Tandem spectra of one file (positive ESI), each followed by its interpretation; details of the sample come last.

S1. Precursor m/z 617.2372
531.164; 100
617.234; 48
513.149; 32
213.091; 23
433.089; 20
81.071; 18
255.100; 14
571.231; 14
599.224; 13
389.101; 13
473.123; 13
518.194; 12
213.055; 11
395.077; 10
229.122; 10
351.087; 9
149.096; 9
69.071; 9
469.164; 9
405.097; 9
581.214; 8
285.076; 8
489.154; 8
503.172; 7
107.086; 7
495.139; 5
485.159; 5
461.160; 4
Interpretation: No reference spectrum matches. No formula scored well. Precursor loses CH2O2 to 571.231. Low-mass fragments fit 107.086 C8H11+, 81.071 C6H9+, 69.071 C5H9+. RT = 4.4 min

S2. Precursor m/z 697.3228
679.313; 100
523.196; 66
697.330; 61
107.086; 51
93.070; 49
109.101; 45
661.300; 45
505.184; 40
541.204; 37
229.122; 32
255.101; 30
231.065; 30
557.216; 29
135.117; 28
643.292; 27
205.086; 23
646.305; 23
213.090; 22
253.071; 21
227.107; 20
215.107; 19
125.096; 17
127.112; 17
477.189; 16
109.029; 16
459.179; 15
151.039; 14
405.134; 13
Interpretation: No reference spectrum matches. Tentative formulas, best first: C39H45N4O8+, score 0.17. Precursor loses H2O to 679.313, 3 H2O to 643.292. Low-mass fragments fit 135.117 C10H15+, 109.101 C8H13+, 109.029 C6H5O2+, 107.086 C8H11+, 93.070 C7H9+. RT = 4.4 min

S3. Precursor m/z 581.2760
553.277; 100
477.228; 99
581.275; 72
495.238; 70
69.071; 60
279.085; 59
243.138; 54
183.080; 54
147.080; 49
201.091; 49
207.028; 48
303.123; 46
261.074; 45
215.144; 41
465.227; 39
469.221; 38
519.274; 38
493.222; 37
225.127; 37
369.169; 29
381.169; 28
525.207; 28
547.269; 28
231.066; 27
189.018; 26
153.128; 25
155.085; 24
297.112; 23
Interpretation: Best ion formula, uncertain: C33H41O9+. RT = 4.4 min.
Annotated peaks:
- 69.071: C5H9+
- 147.080: C10H11O+
- 153.128: C10H17O+
- 155.085: C12H11+
- 201.091: C13H13O2+
- 207.028: C10H7O5+
- 215.144: C15H19O+
- 225.127: C16H17O+
- 231.066: C13H11O4+
- 243.138: C16H19O2+
- 297.112: C18H17O4+
- 303.123: C17H19O5+
- 369.169: C22H25O5+
- 381.169: C23H25O5+
- 465.227: C28H33O6+ loss of C5H8O3
- 469.221: C27H33O7+ loss of C6H8O2
- 477.228: C29H33O6+ loss of C4H8O3
- 493.222: C29H33O7+ loss of C4H8O2
- 495.238: C29H35O7+ loss of C4H6O2
- 519.274: C32H39O6+ loss of CH2O3
- 581.275: C33H41O9+ (precursor)

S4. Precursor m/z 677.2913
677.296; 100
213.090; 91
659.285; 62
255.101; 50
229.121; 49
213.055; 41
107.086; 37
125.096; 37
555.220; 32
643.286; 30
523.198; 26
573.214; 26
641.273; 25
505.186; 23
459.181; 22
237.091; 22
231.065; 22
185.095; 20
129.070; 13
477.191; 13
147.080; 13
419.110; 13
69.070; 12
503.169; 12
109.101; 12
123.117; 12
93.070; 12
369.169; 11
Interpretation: C38H45O11+; most likely C38H44O11 as [M+H]+. No structure assigned. RT = 4.4 min.
Annotated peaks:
- 69.070: C5H9+
- 93.070: C7H9+
- 107.086: C8H11+
- 109.101: C8H13+
- 123.117: C9H15+
- 125.096: C8H13O+
- 129.070: C10H9+
- 147.080: C10H11O+
- 213.055: C13H9O3+
- 213.090: C14H13O2+
- 231.065: C13H11O4+
- 237.091: C16H13O2+
- 255.101: C16H15O3+
- 369.169: C22H25O5+
- 459.181: C28H27O6+
- 477.191: C28H29O7+
- 503.169: C29H27O8+ loss of C9H18O3
- 505.186: C29H29O8+ loss of C9H16O3
- 523.198: C29H31O9+ loss of C9H14O2
- 573.214: C33H33O9+ loss of C5H12O2
- 641.273: C38H41O9+ loss of 2 H2O
- 659.285: C38H43O10+ loss of H2O
- 677.296: C38H45O11+ (precursor)

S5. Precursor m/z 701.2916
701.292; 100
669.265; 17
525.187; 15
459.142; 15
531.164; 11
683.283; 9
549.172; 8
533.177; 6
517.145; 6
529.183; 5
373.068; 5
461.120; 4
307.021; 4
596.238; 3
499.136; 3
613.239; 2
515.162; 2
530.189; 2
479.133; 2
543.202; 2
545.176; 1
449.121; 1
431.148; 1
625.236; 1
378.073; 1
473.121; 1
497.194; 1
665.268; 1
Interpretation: C38H46NaO11+; most likely C38H46O11 as [M+Na]+. No structure assigned. Another ion of the same compound would help confirm this. RT = 4.4 min.
Annotated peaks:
- 307.021: C15H8NaO6+
- 373.068: C20H14NaO6+
- 449.121: C23H22NaO8+
- 459.142: C25H24NaO7+
- 461.120: C24H22NaO8+
- 473.121: C25H22NaO8+
- 497.194: C29H30NaO6+
- 499.136: C27H24NaO8+
- 525.187: C30H30NaO7+ loss of C8H16O4
- 529.183: C29H30NaO8+ loss of C9H16O3
- 533.177: C28H30NaO9+ loss of C10H16O2
- 545.176: C29H30NaO9+ loss of C9H16O2
- 549.172: C28H30NaO10+ loss of C10H16O
- 596.238: C34H37NaO8+•
- 613.239: C34H38NaO9+ loss of C4H8O2
- 669.265: C37H42NaO10+ loss of CH4O
- 683.283: C38H44NaO10+ loss of H2O
- 701.292: C38H46NaO11+ (precursor)

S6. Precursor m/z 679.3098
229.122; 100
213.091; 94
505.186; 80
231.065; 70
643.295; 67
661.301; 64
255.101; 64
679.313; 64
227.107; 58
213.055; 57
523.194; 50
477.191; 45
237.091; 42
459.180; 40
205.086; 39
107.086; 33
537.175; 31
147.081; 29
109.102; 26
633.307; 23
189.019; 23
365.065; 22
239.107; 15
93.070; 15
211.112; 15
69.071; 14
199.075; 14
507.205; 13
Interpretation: C38H47O11+; most likely C38H46O11 as [M+H]+. No structure assigned. Class: Benzopyrans. RT = 4.4 min.
Candidates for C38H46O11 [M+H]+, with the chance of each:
- CC(=CCC12OC(C)(C)C3CC(C=C4C(=O)c5c(O)c6c(c(CC(O)C(C)(C)O)c5OC431)OC(C)(CC=CC(C)(C)O)C=C6)C2=O)OC=O (0.19)
- other (0.81)
Annotated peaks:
- 69.071: C5H9+
- 93.070: C7H9+
- 107.086: C8H11+
- 109.102: C8H13+
- 147.081: C10H11O+
- 205.086: C12H13O3+
- 211.112: C15H15O+
- 213.055: C13H9O3+
- 213.091: C14H13O2+
- 227.107: C15H15O2+
- 229.122: C15H17O2+
- 231.065: C13H11O4+
- 237.091: C16H13O2+
- 239.107: C16H15O2+
- 255.101: C16H15O3+
- 365.065: C20H13O7+
- 459.180: C28H27O6+
- 477.191: C28H29O7+
- 505.186: C29H29O8+ loss of C9H18O3
- 507.205: C29H31O8+ loss of C9H16O3
- 537.175: C29H29O10+ loss of C9H18O
- 633.307: C37H45O9+ loss of CH2O2
- 643.295: C38H43O9+ loss of 2 H2O
- 661.301: C38H45O10+ loss of H2O
- 679.313: C38H47O11+ (precursor)

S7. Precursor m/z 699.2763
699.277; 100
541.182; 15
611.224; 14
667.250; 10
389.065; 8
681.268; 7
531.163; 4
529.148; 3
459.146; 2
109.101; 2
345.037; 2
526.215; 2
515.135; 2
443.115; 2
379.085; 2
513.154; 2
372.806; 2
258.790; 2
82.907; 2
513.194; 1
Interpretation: C38H44NaO11+; most likely C38H44O11 as [M+Na]+. No structure assigned. Another ion of the same compound would help confirm this. RT = 4.4 min.
Annotated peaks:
- 109.101: C8H13+
- 345.037: C18H10NaO6+
- 443.115: C26H19O7+
- 459.146: C27H23O7+
- 513.194: C31H29O7+ loss of C7H15NaO4
- 526.215: C36H30O4+•
- 531.163: C28H28NaO9+ loss of C10H16O2
- 541.182: C30H30NaO8+ loss of C8H14O3
- 611.224: C34H36NaO9+ loss of C4H8O2
- 667.250: C37H40NaO10+ loss of CH4O
- 681.268: C38H42NaO10+ loss of H2O
- 699.277: C38H44NaO11+ (precursor)

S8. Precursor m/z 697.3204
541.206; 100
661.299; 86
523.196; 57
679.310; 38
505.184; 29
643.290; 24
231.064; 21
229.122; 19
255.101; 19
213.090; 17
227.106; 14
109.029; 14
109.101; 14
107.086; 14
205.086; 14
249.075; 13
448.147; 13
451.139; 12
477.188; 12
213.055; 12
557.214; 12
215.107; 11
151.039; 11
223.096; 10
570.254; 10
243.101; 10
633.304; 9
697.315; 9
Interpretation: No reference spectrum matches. Tentative formulas, best first: C37H44F3N4O6+, score 0.85. Top candidate: [M+H]+ of C37H43F3N4O6. Assuming C37H44F3N4O6+: main product ions: 679.310 C37H42F3N4O5+, 661.299 C37H40F3N4O4+, 643.290 C37H38F3N4O3+, 541.206 C28H28F3N4O4+, 255.101 C16H15O3+, 249.075 C11H12F3O3+, 227.106 C15H15O2+, 223.096 C12H15O4+, 215.107 C14H15O2+, 213.055 C13H9O3+, 205.086 C12H13O3+, 151.039 C8H7O3+, 109.101 C8H13+, 109.029 C6H5O2+, 107.086 C8H11+. Precursor loses H2O to 679.310, 2 H2O to 661.299, 3 H2O to 643.290. RT = 4.5 min

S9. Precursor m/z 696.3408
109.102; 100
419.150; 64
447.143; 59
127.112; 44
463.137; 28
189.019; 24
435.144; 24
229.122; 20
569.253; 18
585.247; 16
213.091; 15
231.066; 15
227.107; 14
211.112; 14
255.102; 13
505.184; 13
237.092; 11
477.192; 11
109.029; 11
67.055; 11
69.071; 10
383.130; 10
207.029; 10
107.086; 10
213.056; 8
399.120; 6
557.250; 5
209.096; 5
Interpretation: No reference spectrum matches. Tentative formulas, best first: C38H50NO11+, score 0.09. Low-mass fragments fit 109.102 C8H13+, 109.029 C6H5O2+, 107.086 C8H11+, 69.071 C5H9+, 67.055 C5H7+. RT = 4.5 min

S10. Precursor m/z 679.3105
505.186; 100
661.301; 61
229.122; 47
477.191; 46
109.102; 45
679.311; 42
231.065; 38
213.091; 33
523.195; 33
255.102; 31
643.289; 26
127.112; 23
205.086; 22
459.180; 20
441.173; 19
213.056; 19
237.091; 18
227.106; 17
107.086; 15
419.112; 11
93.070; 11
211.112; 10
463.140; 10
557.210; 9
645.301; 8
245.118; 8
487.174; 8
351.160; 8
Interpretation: C38H47O11+; most likely C38H46O11 as [M+H]+. No structure assigned. Class: Benzopyrans. RT = 4.5 min.
Candidates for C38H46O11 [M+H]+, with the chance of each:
- CC(=CCC12OC(C)(C)C3CC(C=C4C(=O)c5c(O)c6c(c(CC(O)C(C)(C)O)c5OC431)OC(C)(CC=CC(C)(C)O)C=C6)C2=O)OC=O (0.19)
- other (0.81)
Annotated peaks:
- 93.070: C7H9+
- 107.086: C8H11+
- 109.102: C8H13+
- 127.112: C8H15O+
- 205.086: C12H13O3+
- 211.112: C15H15O+
- 213.056: C13H9O3+
- 213.091: C14H13O2+
- 227.106: C15H15O2+
- 229.122: C15H17O2+
- 231.065: C13H11O4+
- 237.091: C16H13O2+
- 245.118: C15H17O3+
- 255.102: C16H15O3+
- 351.160: C22H23O4+
- 419.112: C24H19O7+
- 441.173: C28H25O5+
- 459.180: C28H27O6+
- 463.140: C26H23O8+
- 477.191: C28H29O7+
- 487.174: C29H27O7+ loss of C9H20O4
- 505.186: C29H29O8+ loss of C9H18O3
- 523.195: C29H31O9+ loss of C9H16O2
- 643.289: C38H43O9+ loss of 2 H2O
- 661.301: C38H45O10+ loss of H2O
- 679.311: C38H47O11+ (precursor)

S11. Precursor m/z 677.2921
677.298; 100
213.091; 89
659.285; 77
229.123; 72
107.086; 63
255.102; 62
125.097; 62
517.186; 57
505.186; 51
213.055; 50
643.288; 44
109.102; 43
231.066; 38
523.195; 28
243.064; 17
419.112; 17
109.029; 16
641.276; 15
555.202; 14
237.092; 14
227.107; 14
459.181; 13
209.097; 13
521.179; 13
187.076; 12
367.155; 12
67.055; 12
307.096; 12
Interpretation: C38H45O11+; most likely C38H44O11 as [M+H]+. No structure assigned. RT = 4.5 min.
Annotated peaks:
- 67.055: C5H7+
- 107.086: C8H11+
- 109.029: C6H5O2+
- 109.102: C8H13+
- 125.097: C8H13O+
- 187.076: C12H11O2+
- 209.097: C15H13O+
- 213.055: C13H9O3+
- 213.091: C14H13O2+
- 227.107: C15H15O2+
- 229.123: C15H17O2+
- 231.066: C13H11O4+
- 237.092: C16H13O2+
- 255.102: C16H15O3+
- 307.096: C19H15O4+
- 367.155: C22H23O5+
- 419.112: C24H19O7+
- 459.181: C28H27O6+
- 505.186: C29H29O8+ loss of C9H16O3
- 517.186: C30H29O8+ loss of C8H16O3
- 523.195: C29H31O9+ loss of C9H14O2
- 641.276: C38H41O9+ loss of 2 H2O
- 659.285: C38H43O10+ loss of H2O
- 677.298: C38H45O11+ (precursor)

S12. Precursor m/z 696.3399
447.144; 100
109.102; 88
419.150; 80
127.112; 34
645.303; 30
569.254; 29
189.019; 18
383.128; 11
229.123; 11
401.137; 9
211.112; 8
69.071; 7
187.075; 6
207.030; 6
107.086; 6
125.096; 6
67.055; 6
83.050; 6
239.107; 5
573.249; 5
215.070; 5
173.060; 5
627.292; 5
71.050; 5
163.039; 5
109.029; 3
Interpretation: Best ion formula, uncertain: C38H50NO11+. Another ion of the same compound would help confirm this. RT = 4.5 min.
Annotated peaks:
- 67.055: C5H7+
- 69.071: C5H9+
- 71.050: C4H7O+
- 83.050: C5H7O+
- 107.086: C8H11+
- 109.102: C8H13+
- 125.096: C8H13O+
- 127.112: C8H15O+
- 163.039: C9H7O3+
- 173.060: C11H9O2+
- 187.075: C12H11O2+
- 207.030: C10H7O5+
- 211.112: C15H15O+
- 215.070: C13H11O3+
- 229.123: C15H17O2+
- 239.107: C16H15O2+
- 401.137: C25H21O5+
- 419.150: C25H23O6+
- 447.144: C26H23O7+
- 569.254: C35H37O7+ loss of C3H13NO4

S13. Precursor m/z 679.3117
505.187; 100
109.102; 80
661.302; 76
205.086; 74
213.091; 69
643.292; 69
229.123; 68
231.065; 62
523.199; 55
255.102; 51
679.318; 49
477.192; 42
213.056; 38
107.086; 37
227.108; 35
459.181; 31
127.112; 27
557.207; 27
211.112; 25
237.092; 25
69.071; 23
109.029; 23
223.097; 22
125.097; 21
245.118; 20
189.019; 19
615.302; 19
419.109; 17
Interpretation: C38H47O11+; most likely C38H46O11 as [M+H]+. No structure assigned. Class: Benzopyrans. RT = 4.5 min.
Candidates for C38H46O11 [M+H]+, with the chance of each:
- CC(=CCC12OC(C)(C)C3CC(C=C4C(=O)c5c(O)c6c(c(CC(O)C(C)(C)O)c5OC431)OC(C)(CC=CC(C)(C)O)C=C6)C2=O)OC=O (0.19)
- other (0.81)
Annotated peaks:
- 69.071: C5H9+
- 107.086: C8H11+
- 109.029: C6H5O2+
- 109.102: C8H13+
- 125.097: C8H13O+
- 127.112: C8H15O+
- 205.086: C12H13O3+
- 211.112: C15H15O+
- 213.056: C13H9O3+
- 213.091: C14H13O2+
- 223.097: C12H15O4+
- 227.108: C15H15O2+
- 229.123: C15H17O2+
- 231.065: C13H11O4+
- 237.092: C16H13O2+
- 245.118: C15H17O3+
- 255.102: C16H15O3+
- 459.181: C28H27O6+
- 477.192: C28H29O7+
- 505.187: C29H29O8+ loss of C9H18O3
- 523.199: C29H31O9+ loss of C9H16O2
- 643.292: C38H43O9+ loss of 2 H2O
- 661.302: C38H45O10+ loss of H2O
- 679.318: C38H47O11+ (precursor)

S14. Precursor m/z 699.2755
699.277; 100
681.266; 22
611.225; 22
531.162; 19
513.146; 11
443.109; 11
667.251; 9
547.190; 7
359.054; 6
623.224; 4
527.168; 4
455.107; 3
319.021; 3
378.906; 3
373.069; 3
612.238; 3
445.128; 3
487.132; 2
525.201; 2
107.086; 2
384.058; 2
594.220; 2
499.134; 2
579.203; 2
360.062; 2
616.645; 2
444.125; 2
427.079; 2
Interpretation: C38H44NaO11+; most likely C38H44O11 as [M+Na]+. No structure assigned. Another ion of the same compound would help confirm this. RT = 4.5 min.
Annotated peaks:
- 107.086: C8H11+
- 373.069: C20H14NaO6+
- 427.079: C23H16NaO7+
- 443.109: C24H20NaO7+
- 527.168: C29H28NaO8+ loss of C9H16O3
- 531.162: C28H28NaO9+ loss of C10H16O2
- 611.225: C34H36NaO9+ loss of C4H8O2
- 612.238: C36H36O9+•
- 623.224: C35H36NaO9+ loss of C3H8O2
- 667.251: C37H40NaO10+ loss of CH4O
- 681.266: C38H42NaO10+ loss of H2O
- 699.277: C38H44NaO11+ (precursor)

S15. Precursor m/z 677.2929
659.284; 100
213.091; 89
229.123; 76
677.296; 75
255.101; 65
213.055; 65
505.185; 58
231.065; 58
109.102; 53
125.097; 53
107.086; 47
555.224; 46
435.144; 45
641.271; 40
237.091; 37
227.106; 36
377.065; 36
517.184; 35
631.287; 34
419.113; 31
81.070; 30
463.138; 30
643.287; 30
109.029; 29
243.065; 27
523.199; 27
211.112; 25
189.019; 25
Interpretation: C38H45O11+; most likely C38H44O11 as [M+H]+. No structure assigned. RT = 4.6 min.
Annotated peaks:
- 81.070: C6H9+
- 107.086: C8H11+
- 109.029: C6H5O2+
- 109.102: C8H13+
- 125.097: C8H13O+
- 211.112: C15H15O+
- 213.055: C13H9O3+
- 213.091: C14H13O2+
- 227.106: C15H15O2+
- 229.123: C15H17O2+
- 231.065: C13H11O4+
- 237.091: C16H13O2+
- 243.065: C14H11O4+
- 377.065: C21H13O7+
- 419.113: C24H19O7+
- 435.144: C25H23O7+
- 463.138: C26H23O8+
- 505.185: C29H29O8+ loss of C9H16O3
- 517.184: C30H29O8+ loss of C8H16O3
- 523.199: C29H31O9+ loss of C9H14O2
- 555.224: C30H35O10+ loss of C8H10O
- 659.284: C38H43O10+ loss of H2O
- 677.296: C38H45O11+ (precursor)

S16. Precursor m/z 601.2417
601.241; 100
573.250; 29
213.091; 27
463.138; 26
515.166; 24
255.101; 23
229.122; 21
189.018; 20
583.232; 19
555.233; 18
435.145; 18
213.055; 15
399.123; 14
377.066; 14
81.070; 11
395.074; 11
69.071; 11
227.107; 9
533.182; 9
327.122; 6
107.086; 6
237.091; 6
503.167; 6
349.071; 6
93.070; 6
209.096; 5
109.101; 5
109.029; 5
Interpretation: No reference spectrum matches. No formula scored well. Precursor loses H2O to 583.232, CO to 573.250, C5H8 to 533.182. Low-mass fragments fit 109.101 C8H13+, 107.086 C8H11+, 93.070 C7H9+, 81.070 C6H9+, 69.071 C5H9+. RT = 4.6 min

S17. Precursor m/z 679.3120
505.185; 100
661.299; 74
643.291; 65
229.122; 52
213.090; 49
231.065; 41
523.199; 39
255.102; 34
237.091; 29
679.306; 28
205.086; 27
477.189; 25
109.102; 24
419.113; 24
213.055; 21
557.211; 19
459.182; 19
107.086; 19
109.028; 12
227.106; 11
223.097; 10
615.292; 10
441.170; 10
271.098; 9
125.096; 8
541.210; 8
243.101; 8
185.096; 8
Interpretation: C38H47O11+; most likely C38H46O11 as [M+H]+. No structure assigned. Class: Benzopyrans. RT = 4.6 min.
Candidates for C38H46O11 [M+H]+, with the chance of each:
- CC(=CCC12OC(C)(C)C3CC(C=C4C(=O)c5c(O)c6c(c(CC(O)C(C)(C)O)c5OC431)OC(C)(CC=CC(C)(C)O)C=C6)C2=O)OC=O (0.19)
- other (0.81)
Annotated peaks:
- 107.086: C8H11+
- 109.028: C6H5O2+
- 109.102: C8H13+
- 125.096: C8H13O+
- 185.096: C13H13O+
- 205.086: C12H13O3+
- 213.055: C13H9O3+
- 223.097: C12H15O4+
- 227.106: C15H15O2+
- 229.122: C15H17O2+
- 231.065: C13H11O4+
- 237.091: C16H13O2+
- 243.101: C15H15O3+
- 255.102: C16H15O3+
- 271.098: C16H15O4+
- 419.113: C24H19O7+
- 441.170: C28H25O5+
- 459.182: C28H27O6+
- 477.189: C28H29O7+
- 505.185: C29H29O8+ loss of C9H18O3
- 523.199: C29H31O9+ loss of C9H16O2
- 541.210: C29H33O10+ loss of C9H14O
- 643.291: C38H43O9+ loss of 2 H2O
- 679.306: C38H47O11+ (precursor)

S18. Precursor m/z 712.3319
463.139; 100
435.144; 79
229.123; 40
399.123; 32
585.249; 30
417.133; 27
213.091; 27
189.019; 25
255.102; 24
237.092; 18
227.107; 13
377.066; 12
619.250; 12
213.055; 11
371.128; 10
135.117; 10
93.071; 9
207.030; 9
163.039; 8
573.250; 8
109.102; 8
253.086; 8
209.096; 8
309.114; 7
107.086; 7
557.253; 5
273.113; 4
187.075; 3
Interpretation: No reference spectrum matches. No formula scored well. Low-mass fragments fit 135.117 C10H15+, 109.102 C8H13+, 107.086 C8H11+, 93.071 C7H9+. RT = 4.6 min

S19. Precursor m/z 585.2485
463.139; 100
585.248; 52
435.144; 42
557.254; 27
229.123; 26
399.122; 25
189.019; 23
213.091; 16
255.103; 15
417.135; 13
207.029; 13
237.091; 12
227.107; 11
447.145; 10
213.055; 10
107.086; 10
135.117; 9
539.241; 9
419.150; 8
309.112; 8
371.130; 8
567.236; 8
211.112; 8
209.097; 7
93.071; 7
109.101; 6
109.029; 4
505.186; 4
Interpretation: Best ion formula, uncertain: C35H37O8+. RT = 4.6 min.
Annotated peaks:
- 93.071: C7H9+
- 107.086: C8H11+
- 109.101: C8H13+
- 135.117: C10H15+
- 207.029: C10H7O5+
- 209.097: C15H13O+
- 211.112: C15H15O+
- 213.055: C13H9O3+
- 213.091: C14H13O2+
- 227.107: C15H15O2+
- 229.123: C15H17O2+
- 237.091: C16H13O2+
- 255.103: C16H15O3+
- 309.112: C19H17O4+
- 371.130: C24H19O4+
- 399.122: C25H19O5+ loss of C10H18O3
- 417.135: C25H21O6+ loss of C10H16O2
- 419.150: C25H23O6+ loss of C10H14O2
- 435.144: C25H23O7+ loss of C10H14O
- 447.145: C26H23O7+ loss of C9H14O
- 463.139: C26H23O8+ loss of C9H14
- 557.254: C34H37O7+ loss of CO
- 585.248: C35H37O8+ (precursor)

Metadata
Source: Garcinia hanburyi
Acquired on: Q Exactive
Preparation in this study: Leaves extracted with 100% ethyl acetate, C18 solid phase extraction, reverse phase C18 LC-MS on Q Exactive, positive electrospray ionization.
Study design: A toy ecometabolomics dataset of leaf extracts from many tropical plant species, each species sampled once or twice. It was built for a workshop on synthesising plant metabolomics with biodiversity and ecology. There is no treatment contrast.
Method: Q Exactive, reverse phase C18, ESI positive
Material: leaves
Extract: ethyl acetate (100%)
Project: sdiv ecometabolomics toydataset
